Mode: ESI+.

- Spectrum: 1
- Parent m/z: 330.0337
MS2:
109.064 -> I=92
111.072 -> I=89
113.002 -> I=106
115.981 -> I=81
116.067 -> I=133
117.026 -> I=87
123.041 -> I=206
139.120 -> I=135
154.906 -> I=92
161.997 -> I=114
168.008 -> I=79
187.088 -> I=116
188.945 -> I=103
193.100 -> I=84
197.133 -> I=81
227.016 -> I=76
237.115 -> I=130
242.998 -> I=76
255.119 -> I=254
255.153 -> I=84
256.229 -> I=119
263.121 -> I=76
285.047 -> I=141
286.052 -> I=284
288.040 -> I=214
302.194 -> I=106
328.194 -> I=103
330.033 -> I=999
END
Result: Composition C15H14ClNNaO2S+; not identified further. This ion alone may not settle the call. RT 2.7 min.

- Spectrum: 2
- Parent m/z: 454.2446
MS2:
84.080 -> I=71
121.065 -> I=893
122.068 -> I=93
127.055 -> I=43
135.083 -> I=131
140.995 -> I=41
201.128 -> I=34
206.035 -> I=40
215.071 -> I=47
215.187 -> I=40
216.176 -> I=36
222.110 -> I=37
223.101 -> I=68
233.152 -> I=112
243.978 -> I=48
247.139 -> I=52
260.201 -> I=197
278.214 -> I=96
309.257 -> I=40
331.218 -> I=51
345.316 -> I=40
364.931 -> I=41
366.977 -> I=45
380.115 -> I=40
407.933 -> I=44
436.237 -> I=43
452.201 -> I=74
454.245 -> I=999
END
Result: Precursor loses C6H8O6 to 278.214. Low-mass fragments fit 84.080 C5H10N+. No formula scored well. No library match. RT 2.7 min.

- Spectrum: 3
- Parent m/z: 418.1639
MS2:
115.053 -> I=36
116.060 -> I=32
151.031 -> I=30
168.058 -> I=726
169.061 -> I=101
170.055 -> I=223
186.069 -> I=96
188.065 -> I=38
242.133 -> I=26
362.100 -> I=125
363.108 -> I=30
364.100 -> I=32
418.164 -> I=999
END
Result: Tentatively CC(NC(C)(C)C)C(OC1OC(C(=O)O)C(O)C(O)C1O)c1cccc(Cl)c1 or a related isomer (C19H28ClNO7, [M+H]+). Likely class: Organooxygen compounds. RT 2.6 min.
Ranked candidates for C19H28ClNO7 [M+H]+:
CC(NC(C)(C)C)C(OC1OC(C(=O)O)C(O)C(O)C1O)c1cccc(Cl)c1: 0.56
CC(C(O)c1cccc(Cl)c1)N(C1OC(C(=O)O)C(O)C(O)C1O)C(C)(C)C: 0.05
none of these: 0.39
Peak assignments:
418.164: precursor
362.100: C15H21ClNO7+ (C4H8 lost)
186.069: C9H13ClNO+
168.058: C9H11ClN+
151.031: C9H8Cl+

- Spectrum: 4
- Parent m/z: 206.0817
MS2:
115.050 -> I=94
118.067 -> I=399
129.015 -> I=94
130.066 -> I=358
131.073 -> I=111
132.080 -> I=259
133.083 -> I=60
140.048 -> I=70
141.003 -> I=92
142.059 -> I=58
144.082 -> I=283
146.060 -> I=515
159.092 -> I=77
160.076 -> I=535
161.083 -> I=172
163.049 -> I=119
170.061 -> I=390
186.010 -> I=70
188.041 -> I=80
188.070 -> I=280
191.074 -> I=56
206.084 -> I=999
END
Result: Precursor loses H2O to 188.070, 2 H2O to 170.061, CH2O2 to 160.076, C2H4O2 to 146.060. Low-mass fragments fit 144.082 C10H10N+, 132.080 C9H10N+, 130.066 C9H8N+. Often a marker: 130.066 (indole methylene); isomers are possible. No formula scored well. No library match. RT 2.5 min.

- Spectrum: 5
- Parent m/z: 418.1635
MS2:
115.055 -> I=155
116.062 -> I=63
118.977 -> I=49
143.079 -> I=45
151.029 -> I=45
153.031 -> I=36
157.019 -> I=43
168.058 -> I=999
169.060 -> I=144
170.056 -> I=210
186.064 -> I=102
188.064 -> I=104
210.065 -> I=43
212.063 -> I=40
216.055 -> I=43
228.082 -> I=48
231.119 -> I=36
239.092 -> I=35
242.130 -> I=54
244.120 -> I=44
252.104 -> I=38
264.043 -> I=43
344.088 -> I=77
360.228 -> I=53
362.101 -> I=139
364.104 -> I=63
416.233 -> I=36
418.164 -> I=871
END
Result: Tentatively CC(NC(C)(C)C)C(OC1OC(C(=O)O)C(O)C(O)C1O)c1cccc(Cl)c1 or a related isomer (C19H28ClNO7, [M+H]+). Likely class: Organooxygen compounds. RT 2.5 min.
Ranked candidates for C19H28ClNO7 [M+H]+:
CC(NC(C)(C)C)C(OC1OC(C(=O)O)C(O)C(O)C1O)c1cccc(Cl)c1: 0.51
CC(C(O)c1cccc(Cl)c1)N(C1OC(C(=O)O)C(O)C(O)C1O)C(C)(C)C: 0.05
none of these: 0.44
Peak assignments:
418.164: precursor
362.101: C15H21ClNO7+ (C4H8 lost)
228.082: C17H10N+ (C2H19ClO7 lost)
168.058: C9H11ClN+
115.055: C9H7+

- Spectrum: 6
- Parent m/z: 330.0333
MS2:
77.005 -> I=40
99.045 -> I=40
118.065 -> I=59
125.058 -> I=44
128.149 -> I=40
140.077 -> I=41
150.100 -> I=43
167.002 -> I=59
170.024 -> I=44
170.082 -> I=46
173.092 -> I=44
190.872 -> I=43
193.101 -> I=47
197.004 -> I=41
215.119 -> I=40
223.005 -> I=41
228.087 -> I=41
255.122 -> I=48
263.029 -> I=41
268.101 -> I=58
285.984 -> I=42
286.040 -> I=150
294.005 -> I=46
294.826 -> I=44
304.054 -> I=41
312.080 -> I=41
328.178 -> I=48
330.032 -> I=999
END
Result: Ion formula probably C15H14ClNNaO2S+. This ion alone may not settle the call. RT 2.7 min.

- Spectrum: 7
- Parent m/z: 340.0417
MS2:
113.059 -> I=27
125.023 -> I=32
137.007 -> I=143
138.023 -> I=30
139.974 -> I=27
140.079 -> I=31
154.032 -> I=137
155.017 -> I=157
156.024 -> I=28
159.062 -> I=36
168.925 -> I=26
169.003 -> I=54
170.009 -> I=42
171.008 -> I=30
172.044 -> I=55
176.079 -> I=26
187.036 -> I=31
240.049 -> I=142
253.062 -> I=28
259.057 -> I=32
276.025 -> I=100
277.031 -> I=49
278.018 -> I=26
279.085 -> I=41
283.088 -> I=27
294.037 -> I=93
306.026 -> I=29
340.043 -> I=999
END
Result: Ion formula probably C15H15ClNO4S+. A better scan would help confirm this. RT 2.7 min.
Ranked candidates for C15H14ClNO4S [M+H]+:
O=C(O)c1ccsc1CCNC(C(=O)O)c1ccccc1Cl: 0.20
none of these: 0.80
Peak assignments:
340.043: precursor
294.037: C14H13ClNO2S+ (CH2O2 lost)
278.018: C14H11ClO2S+•
276.025: C14H11ClNOS+ (CH2O2 + H2O lost)
240.049: C14H10NOS+ (CH5ClO3 lost)
172.044: C7H10NO2S+ (C8H5ClO2 lost)
155.017: C7H7O2S+ (C8H8ClNO2 lost)
154.032: C7H8NOS+ (C8H7ClO3 lost)
139.974: C2H3ClNO4+
138.023: C3H8NO3S+
137.007: C7H5OS+
125.023: C6H5O3+
113.059: C6H9O2+

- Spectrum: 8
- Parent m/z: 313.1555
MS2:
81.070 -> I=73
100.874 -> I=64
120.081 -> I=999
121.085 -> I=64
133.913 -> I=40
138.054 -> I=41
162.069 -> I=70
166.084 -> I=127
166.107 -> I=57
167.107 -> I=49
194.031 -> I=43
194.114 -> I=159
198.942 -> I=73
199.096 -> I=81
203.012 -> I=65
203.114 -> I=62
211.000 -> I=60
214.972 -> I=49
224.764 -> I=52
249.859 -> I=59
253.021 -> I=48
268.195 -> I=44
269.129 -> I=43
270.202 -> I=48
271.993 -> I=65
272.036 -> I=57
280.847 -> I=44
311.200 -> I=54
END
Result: Tentatively Phe-Phe, NC(Cc1ccccc1)C(=O)NC(Cc1ccccc1)C(=O)O or a related isomer (C18H20N2O3, [M+H]+). Likely class: Carboxylic acids and derivatives. RT 2.5 min.
Ranked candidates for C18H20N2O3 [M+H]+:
Phe-Phe, NC(Cc1ccccc1)C(=O)NC(Cc1ccccc1)C(=O)O: 0.56
none of these: 0.44
Peak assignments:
269.129: C16H17N2O2+ (C2H4O lost)
167.107: C10H15O2+ (C8H6N2O lost)
120.081: C8H10N+ (C10H11NO3 lost)
81.070: C6H9+

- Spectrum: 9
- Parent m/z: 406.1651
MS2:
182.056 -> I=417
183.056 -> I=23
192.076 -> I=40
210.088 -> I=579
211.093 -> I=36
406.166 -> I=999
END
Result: Ion formula probably C19H25ClN5O3+. RT 2.5 min.
Peak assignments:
406.166: precursor
210.088: C9H12N3O3+ (C10H13ClN2 lost)
183.056: C11H7N2O+
182.056: C7H8N3O3+

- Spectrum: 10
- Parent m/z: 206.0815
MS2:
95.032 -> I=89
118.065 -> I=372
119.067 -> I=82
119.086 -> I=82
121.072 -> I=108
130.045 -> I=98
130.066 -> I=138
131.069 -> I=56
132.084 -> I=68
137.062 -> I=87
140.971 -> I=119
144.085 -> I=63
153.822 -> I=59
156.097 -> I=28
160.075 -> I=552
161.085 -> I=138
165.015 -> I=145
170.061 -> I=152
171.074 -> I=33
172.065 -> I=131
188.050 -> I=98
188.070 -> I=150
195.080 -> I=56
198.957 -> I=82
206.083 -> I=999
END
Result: Likely formula C11H11NO3 ([M+H]+, ion C11H12NO3+). RT 2.5 min.

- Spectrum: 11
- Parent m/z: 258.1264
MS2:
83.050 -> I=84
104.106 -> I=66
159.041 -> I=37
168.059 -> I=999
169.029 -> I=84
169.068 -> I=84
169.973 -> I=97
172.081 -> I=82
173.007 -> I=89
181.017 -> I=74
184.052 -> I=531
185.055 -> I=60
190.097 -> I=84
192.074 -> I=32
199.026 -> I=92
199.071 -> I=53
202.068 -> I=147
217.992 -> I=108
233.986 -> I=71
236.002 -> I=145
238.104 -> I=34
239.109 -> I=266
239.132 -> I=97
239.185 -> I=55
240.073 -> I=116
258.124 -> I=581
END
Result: Low-mass fragments fit 104.106 C5H14NO+, 83.050 C5H7O+. No formula scored well. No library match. RT 2.6 min.

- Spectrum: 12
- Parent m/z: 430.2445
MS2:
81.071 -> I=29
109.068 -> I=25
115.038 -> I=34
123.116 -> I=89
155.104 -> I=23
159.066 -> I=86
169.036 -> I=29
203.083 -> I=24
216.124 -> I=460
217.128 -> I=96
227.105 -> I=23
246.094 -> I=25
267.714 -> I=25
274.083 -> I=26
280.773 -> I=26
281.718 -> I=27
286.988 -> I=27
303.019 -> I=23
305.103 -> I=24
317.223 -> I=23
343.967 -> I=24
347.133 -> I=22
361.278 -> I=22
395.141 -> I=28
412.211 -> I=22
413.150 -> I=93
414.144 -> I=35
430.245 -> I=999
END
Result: [M+H]+ of C21H35NO8; best candidate, uncertain: COC(=O)CCC(=O)OCCN1C(C)(C)CC(OC(=O)CCC(=O)OC)CC1(C)C. Likely class: Carboxylic acids and derivatives. A better scan would help confirm this. RT 2.8 min.
Ranked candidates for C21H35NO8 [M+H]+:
COC(=O)CCC(=O)OCCN1C(C)(C)CC(OC(=O)CCC(=O)OC)CC1(C)C: 0.62
none of these: 0.38
Peak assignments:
430.245: precursor
216.124: C10H18NO4+
159.066: C7H11O4+
81.071: C6H9+

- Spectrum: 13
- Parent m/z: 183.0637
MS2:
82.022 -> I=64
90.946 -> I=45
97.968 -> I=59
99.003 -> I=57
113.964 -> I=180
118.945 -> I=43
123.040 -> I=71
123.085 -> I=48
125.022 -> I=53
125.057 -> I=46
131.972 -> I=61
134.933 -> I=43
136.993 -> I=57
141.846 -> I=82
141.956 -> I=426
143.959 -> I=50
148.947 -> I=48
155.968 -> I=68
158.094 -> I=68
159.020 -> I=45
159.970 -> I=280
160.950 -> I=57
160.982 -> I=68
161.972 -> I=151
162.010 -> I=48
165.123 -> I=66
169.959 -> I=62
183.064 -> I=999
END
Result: Reads as inorganic or metal-containing ion. A better scan would help confirm this. RT 2.5 min.

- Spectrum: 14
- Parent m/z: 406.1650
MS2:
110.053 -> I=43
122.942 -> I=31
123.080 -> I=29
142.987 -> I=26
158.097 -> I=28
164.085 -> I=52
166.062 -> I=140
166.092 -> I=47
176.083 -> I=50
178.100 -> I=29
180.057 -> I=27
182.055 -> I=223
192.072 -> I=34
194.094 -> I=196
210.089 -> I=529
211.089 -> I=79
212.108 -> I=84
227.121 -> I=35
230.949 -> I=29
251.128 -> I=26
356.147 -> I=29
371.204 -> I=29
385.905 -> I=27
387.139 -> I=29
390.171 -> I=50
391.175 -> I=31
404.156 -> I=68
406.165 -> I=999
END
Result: Ion formula probably C19H25ClN5O3+. RT 2.5 min.
Ranked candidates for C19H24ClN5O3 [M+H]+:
O=c1n(CCCN2CCN(c3cccc(Cl)c3)CC2)nc2n1C=CC(O)C2O: 0.34
none of these: 0.66
Peak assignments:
406.165: precursor
251.128: C9H20ClN4O2+ (C10H5NO lost)
227.121: C13H20ClO+ (C6H5N5O2 lost)
212.108: C14H14NO+ (C5H11ClN4O2 lost)
194.094: C9H12N3O2+
178.100: C8H17ClNO+
176.083: C9H10N3O+
166.062: C7H8N3O2+
158.097: C11H12N+
123.080: C8H11O+

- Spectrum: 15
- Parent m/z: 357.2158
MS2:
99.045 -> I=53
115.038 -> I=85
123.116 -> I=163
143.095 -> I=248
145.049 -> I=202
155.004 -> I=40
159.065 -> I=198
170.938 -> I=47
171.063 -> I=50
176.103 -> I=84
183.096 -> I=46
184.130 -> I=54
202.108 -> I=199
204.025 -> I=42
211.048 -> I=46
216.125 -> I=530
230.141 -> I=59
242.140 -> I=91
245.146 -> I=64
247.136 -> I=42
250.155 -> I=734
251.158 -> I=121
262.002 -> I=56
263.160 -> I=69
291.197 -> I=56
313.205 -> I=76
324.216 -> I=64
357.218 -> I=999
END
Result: Low-mass fragments fit 123.116 C9H15+, 115.038 C5H7O3+, 99.045 C5H7O2+. No formula scored well. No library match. RT 2.8 min.

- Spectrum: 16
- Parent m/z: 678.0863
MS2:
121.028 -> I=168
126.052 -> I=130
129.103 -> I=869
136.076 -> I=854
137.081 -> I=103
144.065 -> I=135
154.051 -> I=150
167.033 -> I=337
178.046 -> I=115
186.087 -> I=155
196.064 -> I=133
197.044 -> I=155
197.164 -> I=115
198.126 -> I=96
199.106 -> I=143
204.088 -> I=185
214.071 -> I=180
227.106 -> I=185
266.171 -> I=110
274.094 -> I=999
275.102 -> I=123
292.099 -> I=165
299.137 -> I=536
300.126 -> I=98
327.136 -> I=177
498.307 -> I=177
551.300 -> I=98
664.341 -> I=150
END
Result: Low-mass fragments fit 154.051 C7H8NO3+, 144.065 C6H10NO3+, 129.103 C6H13N2O+. No formula scored well. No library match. RT 2.6 min.

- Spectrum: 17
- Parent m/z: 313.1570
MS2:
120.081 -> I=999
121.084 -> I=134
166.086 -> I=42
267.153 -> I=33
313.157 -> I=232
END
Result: Tentatively Phe-Phe, NC(Cc1ccccc1)C(=O)NC(Cc1ccccc1)C(=O)O or a related isomer (C18H20N2O3, [M+H]+). A better scan would help confirm this. RT 2.5 min.
Ranked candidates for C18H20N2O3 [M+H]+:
Phe-Phe, NC(Cc1ccccc1)C(=O)NC(Cc1ccccc1)C(=O)O: 0.53
Cc1ccc(NC(=O)NC(Cc2ccccc2)C(=O)O)cc1C: 0.04
3-phenyl-2-(2-phenylethylcarbamoylamino)propanoic acid, O=C(NCCc1ccccc1)NC(Cc1ccccc1)C(=O)O: 0.03
none of these: 0.40
Peak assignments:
313.157: precursor
166.086: C9H12NO2+ (C9H9NO lost)
120.081: C8H10N+ (C10H11NO3 lost)

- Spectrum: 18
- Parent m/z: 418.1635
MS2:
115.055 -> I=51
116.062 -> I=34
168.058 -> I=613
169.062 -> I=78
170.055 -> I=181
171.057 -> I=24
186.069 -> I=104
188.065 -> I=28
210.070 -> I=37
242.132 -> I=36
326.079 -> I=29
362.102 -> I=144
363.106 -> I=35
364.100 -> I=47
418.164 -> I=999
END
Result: Tentatively CC(NC(C)(C)C)C(OC1OC(C(=O)O)C(O)C(O)C1O)c1cccc(Cl)c1 or a related isomer (C19H28ClNO7, [M+H]+). Likely class: Organooxygen compounds. RT 2.5 min.
Ranked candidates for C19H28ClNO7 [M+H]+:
CC(NC(C)(C)C)C(OC1OC(C(=O)O)C(O)C(O)C1O)c1cccc(Cl)c1: 0.55
CC(C(O)c1cccc(Cl)c1)N(C1OC(C(=O)O)C(O)C(O)C1O)C(C)(C)C: 0.05
none of these: 0.40
Peak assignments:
418.164: precursor
362.102: C15H21ClNO7+ (C4H8 lost)
242.132: C13H21ClNO+ (C6H8O6 lost)
210.070: C11H13ClNO+
186.069: C9H13ClNO+
168.058: C9H11ClN+
115.055: C9H7+

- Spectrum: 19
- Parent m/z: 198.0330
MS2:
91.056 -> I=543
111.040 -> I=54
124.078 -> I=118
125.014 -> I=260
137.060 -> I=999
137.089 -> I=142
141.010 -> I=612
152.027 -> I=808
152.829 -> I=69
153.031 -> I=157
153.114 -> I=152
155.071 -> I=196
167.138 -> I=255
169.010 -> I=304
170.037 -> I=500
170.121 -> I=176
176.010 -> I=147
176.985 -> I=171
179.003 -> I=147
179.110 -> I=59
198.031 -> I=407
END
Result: Likely formula C9H8ClNO2 ([M+H]+, ion C9H9ClNO2+). A better scan would help confirm this. RT 2.7 min.
Peak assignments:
198.031: precursor
170.037: C8H9ClNO+ (CO lost)
152.027: C8H7ClN+ (CH2O2 lost)
141.010: C7H6ClO+ (C2H3NO lost)
137.060: C8H9O2+ (CClN lost)

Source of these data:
Organism: Homo sapiens
Acquired on: maXis 4G
Preparation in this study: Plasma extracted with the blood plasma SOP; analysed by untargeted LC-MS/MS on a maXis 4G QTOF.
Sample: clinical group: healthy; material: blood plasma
Data set: Nobel twin study blood plasma
